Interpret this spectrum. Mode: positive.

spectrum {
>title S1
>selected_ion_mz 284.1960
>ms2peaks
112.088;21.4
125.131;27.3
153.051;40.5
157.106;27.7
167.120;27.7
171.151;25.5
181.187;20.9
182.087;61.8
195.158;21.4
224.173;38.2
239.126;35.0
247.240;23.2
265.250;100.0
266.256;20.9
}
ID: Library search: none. No confident formula. Low-mass fragments fit 171.151 C9H19N2O+, 125.131 C9H17+. tR 75 s.

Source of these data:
Sample origin: Homo sapiens
Acquired on: maXis
Method: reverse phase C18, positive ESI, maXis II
Clinical group: deceased
Extract: 80% methanol
Material: skin swab
Treatment: decomposition of donor body outdoors
Data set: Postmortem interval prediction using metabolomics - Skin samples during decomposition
